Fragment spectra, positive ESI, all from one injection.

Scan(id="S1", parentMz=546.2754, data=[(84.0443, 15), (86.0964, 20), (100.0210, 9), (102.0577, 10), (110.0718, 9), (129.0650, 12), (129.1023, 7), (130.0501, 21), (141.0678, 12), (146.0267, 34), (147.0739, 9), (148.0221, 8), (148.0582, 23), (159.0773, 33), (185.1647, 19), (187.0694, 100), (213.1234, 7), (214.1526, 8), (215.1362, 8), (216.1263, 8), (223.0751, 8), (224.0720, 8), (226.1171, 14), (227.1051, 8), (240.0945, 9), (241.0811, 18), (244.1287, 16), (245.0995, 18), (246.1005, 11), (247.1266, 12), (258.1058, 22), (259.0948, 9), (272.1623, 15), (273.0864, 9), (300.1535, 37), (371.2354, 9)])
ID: Fragments: 159.0773 C6H11N2O3+, 130.0501 C5H8NO3+, 86.0964 C5H12N+. Ion C23H40N5O10+, likely [M+H]+ of C23H39N5O10; structure open. It comes off at 2.4 min.

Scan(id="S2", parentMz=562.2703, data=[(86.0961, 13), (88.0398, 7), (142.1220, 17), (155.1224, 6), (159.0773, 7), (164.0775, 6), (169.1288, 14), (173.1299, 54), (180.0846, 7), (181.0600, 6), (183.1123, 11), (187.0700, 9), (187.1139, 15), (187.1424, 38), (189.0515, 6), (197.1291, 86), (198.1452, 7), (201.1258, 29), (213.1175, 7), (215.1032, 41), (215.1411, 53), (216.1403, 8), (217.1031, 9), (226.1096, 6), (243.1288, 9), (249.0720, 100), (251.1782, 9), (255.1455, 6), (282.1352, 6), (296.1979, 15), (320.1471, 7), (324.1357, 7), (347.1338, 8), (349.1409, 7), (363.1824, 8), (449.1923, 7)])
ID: Ion C23H40N5O11+, likely [M+H]+ of C23H39N5O11; structure open. A better scan would help confirm this. It comes off at 2.4 min.

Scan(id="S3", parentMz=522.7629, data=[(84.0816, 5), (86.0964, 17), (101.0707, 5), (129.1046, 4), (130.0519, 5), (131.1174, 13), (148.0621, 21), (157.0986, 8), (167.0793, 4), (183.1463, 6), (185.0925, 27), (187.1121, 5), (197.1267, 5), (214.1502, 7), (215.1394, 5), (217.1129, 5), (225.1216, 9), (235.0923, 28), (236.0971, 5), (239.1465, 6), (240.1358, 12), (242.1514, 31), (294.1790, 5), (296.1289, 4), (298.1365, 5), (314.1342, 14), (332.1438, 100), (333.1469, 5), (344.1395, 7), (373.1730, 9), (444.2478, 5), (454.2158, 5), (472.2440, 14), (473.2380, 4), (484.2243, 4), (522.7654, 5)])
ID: By mass alone: 101.0707 C4H9N2O+, 86.0964 C5H12N+. It comes off at 2.4 min.

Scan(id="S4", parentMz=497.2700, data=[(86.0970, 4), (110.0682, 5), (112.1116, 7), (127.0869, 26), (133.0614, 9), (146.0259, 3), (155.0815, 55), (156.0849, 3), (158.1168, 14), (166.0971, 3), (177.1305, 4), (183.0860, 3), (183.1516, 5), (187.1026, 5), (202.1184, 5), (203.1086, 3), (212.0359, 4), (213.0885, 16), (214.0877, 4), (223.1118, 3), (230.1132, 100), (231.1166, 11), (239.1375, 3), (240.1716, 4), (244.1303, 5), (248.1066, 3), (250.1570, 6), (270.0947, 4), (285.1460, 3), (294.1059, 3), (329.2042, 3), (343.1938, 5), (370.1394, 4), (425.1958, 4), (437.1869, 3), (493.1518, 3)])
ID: [M+H]+ of C22H36N6O7; a weak lead is CCC(C)C(NC(=O)C1CCCN1C(=O)CN)C(=O)N1CCCC1C(=O)NC(CC(N)=O)C(=O)O or something close to it. Likely class: Polypeptides. It comes off at 2.4 min.
Structure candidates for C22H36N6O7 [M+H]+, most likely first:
0.30 CCC(C)C(NC(=O)C1CCCN1C(=O)CN)C(=O)N1CCCC1C(=O)NC(CC(N)=O)C(=O)O
0.10 CC(C)CC(NC(=O)C1CCCN1C(=O)CN)C(=O)N1CCCC1C(=O)NC(CC(N)=O)C(=O)O (in silico)
0.60 other

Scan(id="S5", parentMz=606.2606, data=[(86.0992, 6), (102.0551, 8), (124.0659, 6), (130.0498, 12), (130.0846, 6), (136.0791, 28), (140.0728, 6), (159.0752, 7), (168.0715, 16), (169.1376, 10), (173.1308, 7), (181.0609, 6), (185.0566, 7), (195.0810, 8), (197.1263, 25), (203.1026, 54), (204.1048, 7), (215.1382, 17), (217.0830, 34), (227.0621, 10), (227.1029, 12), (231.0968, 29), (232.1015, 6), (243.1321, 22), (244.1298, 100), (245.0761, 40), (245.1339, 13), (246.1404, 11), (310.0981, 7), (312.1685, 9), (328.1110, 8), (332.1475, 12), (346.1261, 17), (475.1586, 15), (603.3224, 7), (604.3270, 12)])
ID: Fragments: 245.0761 C9H13N2O6+, 244.1298 C10H18N3O4+, 217.0830 C8H13N2O5+, 203.1026 C8H15N2O4+. Ion C24H40N5O13+, likely [M+H]+ of C24H39N5O13; structure open. It comes off at 2.5 min.

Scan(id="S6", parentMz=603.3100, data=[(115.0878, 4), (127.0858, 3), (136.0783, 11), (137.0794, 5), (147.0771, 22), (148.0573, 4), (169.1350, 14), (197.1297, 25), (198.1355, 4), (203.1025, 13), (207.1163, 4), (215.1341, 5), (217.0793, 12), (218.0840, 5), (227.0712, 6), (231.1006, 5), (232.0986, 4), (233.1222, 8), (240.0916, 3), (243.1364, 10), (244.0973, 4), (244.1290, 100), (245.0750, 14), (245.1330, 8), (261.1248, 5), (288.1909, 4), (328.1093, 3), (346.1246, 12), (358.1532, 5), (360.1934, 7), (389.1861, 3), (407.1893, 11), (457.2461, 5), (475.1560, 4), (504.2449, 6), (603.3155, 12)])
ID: Assigned ions: 504.2449 C24H34N5O7+, 244.1290 C10H18N3O4+, 233.1222 C8H17N4O4+, 197.1297 C10H17N2O2+, 169.1350 C9H17N2O+, 147.0771 C5H11N2O3+. [M+H]+ of C29H42N6O8; probably CC(C)C(N)C(=O)N1CCCC1C(=O)NC(Cc1ccc(O)cc1)C(=O)N1CCCC1C(=O)NC(CCC(N)=O)C(=O)O or a near isomer. It comes off at 2.5 min.
Structure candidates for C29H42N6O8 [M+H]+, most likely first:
0.73 CC(C)C(N)C(=O)N1CCCC1C(=O)NC(Cc1ccc(O)cc1)C(=O)N1CCCC1C(=O)NC(CCC(N)=O)C(=O)O
0.27 other

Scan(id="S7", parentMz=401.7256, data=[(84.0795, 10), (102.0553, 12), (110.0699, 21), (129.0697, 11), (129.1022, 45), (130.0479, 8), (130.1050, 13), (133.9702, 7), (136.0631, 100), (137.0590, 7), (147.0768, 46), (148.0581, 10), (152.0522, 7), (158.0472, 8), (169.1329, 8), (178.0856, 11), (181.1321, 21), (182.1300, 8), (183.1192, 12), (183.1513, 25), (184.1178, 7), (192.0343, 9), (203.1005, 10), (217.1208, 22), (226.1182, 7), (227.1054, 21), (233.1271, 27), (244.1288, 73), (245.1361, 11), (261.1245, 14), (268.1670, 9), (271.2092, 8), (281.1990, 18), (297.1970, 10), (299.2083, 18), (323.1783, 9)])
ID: By mass alone: 102.0553 C4H8NO2+, 84.0795 C5H10N+. It comes off at 2.5 min.

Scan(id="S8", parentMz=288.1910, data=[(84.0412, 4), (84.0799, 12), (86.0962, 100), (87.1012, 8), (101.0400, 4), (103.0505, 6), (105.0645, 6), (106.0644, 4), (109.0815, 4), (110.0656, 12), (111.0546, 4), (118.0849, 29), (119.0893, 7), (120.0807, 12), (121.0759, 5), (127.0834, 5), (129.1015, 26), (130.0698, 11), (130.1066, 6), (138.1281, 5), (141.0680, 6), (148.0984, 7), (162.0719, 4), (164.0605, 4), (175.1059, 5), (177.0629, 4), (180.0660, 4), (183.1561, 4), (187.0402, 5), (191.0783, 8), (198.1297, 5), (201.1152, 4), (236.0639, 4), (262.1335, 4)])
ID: Assigned ions: 129.1015 C6H13N2O+, 120.0807 C8H10N+, 118.0849 C5H12NO2+, 86.0962 C5H12N+. Tentative composition C13H26N3O4+. Likely class: Carboxylic acids and derivatives. It comes off at 2.5 min.
Structure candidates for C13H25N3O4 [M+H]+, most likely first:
0.19 Leu-Gly-Val, CC(C)CC(N)C(=O)NCC(=O)NC(C(=O)O)C(C)C
0.06 Gly-Ile-Val, CCC(C)C(NC(=O)CN)C(=O)NC(C(=O)O)C(C)C
0.05 Ile-Gly-Val, CCC(C)C(N)C(=O)NCC(=O)NC(C(=O)O)C(C)C
0.70 other

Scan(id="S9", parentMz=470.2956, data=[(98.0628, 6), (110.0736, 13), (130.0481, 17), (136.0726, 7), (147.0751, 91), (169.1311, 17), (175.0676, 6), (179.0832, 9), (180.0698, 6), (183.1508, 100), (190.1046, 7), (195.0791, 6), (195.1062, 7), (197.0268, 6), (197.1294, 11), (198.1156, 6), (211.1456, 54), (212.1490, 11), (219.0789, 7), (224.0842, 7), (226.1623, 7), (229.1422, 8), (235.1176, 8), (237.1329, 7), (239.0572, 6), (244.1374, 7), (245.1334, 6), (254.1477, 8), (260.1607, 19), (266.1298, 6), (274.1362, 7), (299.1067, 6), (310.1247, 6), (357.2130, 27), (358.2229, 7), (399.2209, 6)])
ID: Ion C22H40N5O6+, likely [M+H]+ of C22H39N5O6; structure open. Likely class: Polypeptides. A better scan would help confirm this. It comes off at 2.6 min.

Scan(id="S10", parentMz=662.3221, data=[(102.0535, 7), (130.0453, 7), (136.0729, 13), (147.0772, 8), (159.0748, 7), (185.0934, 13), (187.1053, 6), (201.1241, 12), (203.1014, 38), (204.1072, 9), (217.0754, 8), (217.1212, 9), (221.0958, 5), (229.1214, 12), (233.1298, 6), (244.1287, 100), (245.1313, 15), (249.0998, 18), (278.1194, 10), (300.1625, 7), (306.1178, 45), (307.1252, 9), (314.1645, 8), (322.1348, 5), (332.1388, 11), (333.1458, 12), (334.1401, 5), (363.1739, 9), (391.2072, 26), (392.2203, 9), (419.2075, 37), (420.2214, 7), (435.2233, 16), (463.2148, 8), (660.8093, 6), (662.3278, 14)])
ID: Ion C29H44N9O9+, likely [M+H]+ of C29H43N9O9; structure open. Likely class: Polypeptides. A better scan would help confirm this. It comes off at 2.6 min.
Structure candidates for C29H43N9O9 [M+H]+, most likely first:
0.11 CC(C)CC(NC(=O)CNC(=O)C(Cc1cnc[nH]1)NC(=O)C1CCC(=O)N1)C(=O)N1CCCC1C(=O)NC(CCC(N)=O)C(=O)O (in silico)
0.08 CCC(C)C(NC(=O)CNC(=O)C(Cc1cnc[nH]1)NC(=O)C1CCC(=O)N1)C(=O)N1CCCC1C(=O)NC(CCC(N)=O)C(=O)O (in silico)
0.81 other

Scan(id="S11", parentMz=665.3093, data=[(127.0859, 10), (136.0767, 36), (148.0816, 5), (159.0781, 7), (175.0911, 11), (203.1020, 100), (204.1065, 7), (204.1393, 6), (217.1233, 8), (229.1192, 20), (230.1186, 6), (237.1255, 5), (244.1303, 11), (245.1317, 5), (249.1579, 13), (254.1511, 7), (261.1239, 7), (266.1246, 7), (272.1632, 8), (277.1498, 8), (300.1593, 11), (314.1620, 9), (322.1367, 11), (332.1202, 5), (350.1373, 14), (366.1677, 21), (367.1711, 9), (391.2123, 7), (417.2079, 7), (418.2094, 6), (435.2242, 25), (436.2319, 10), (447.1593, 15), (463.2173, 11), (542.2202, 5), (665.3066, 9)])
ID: Fragments: 300.1593 C18H22NO3+, 136.0767 C8H10NO+, 127.0859 C6H11N2O+. Ion C30H45N6O11+, likely [M+H]+ of C30H44N6O11; structure open. It comes off at 2.6 min.

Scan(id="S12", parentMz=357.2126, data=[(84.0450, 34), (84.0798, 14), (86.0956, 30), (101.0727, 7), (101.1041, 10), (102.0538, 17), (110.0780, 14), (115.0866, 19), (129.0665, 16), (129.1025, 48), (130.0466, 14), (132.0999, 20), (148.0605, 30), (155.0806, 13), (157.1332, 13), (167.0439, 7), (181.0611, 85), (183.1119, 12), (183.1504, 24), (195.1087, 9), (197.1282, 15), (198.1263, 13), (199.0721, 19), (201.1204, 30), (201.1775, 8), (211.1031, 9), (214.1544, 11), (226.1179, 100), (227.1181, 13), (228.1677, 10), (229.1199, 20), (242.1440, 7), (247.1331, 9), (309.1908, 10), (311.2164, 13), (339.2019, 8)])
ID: Losses from the precursor: C5H7NO3 to 228.1677. Peaks explained: 226.1179 C10H16N3O3+, 181.0611 C8H9N2O3+, 129.1025 C6H13N2O+. Tentative composition C16H29N4O5+. It comes off at 2.7 min.

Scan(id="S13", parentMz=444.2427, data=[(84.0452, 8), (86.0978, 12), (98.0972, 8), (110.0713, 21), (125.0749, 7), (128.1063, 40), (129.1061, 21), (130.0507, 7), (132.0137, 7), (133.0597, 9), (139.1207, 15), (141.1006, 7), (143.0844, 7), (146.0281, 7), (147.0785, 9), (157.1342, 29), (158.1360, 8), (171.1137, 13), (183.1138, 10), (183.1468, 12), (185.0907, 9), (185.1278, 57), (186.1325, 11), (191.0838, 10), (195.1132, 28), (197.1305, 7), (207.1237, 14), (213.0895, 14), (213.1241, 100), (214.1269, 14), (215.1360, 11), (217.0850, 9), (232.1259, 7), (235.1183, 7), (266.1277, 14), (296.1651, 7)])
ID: By mass alone: 98.0972 C6H12N+, 86.0978 C5H12N+, 84.0452 C4H6NO+. It comes off at 2.7 min.

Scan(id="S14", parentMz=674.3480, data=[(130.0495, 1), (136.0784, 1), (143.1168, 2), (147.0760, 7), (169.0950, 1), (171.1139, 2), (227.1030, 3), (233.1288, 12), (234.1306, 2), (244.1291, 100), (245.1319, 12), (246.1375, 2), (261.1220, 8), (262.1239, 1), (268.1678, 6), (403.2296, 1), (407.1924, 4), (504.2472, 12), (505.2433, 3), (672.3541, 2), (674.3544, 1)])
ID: Fragments: 233.1288 C13H17N2O2+, 147.0760 C5H11N2O3+. [M+H]+ of C32H47N7O9; a weak lead is CC(N)C(=O)NC(C(=O)N1CCCC1C(=O)NC(Cc1ccc(O)cc1)C(=O)N1CCCC1C(=O)NC(CCC(N)=O)C(=O)O)C(C)C or something close to it. It comes off at 2.7 min.
Structure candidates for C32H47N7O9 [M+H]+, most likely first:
0.51 CC(N)C(=O)NC(C(=O)N1CCCC1C(=O)NC(Cc1ccc(O)cc1)C(=O)N1CCCC1C(=O)NC(CCC(N)=O)C(=O)O)C(C)C
0.49 other

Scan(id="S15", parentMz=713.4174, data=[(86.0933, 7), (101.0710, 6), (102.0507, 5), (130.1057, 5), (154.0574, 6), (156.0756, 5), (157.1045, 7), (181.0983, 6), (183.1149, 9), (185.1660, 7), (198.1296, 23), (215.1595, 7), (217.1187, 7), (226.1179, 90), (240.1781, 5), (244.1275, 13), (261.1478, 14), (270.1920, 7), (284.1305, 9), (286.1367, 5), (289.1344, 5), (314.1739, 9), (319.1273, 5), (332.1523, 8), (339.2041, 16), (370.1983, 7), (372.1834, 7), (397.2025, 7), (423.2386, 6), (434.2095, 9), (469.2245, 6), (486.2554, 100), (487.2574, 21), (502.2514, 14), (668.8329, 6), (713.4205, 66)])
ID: Ion C32H57N8O10+, likely [M+H]+ of C32H56N8O10; structure open. Likely class: Carboxylic acids and derivatives. A better scan would help confirm this. It comes off at 2.7 min.

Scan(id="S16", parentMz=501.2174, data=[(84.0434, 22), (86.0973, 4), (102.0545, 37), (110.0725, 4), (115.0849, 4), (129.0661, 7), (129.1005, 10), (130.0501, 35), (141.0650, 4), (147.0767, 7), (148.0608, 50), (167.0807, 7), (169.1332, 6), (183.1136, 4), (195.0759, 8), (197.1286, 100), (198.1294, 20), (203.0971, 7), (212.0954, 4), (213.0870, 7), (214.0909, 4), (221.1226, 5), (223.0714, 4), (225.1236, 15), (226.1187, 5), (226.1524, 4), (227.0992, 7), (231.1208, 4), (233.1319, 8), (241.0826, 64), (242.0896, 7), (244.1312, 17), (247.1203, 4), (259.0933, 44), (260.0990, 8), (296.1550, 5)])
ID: Fragments: 241.0826 C10H13N2O5+, 197.1286 C10H17N2O2+, 148.0608 C5H10NO4+. Ion C21H33N4O10+, likely [M+H]+ of C21H32N4O10; structure open. It comes off at 2.7 min.
Structure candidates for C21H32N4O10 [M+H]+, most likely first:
0.08 CC(C)CC(NC(=O)C1CCC(=O)N1)C(=O)NC(CCC(=O)O)C(=O)NC(CCC(=O)O)C(=O)O (in silico)
0.07 CCC(C)C(NC(=O)C1CCC(=O)N1)C(=O)NC(CCC(=O)O)C(=O)NC(CCC(=O)O)C(=O)O (in silico)
0.85 other

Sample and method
MS platform: maXis
Dataset: Bile Acid Bioreactor Samples
Keywords: Bile Acids
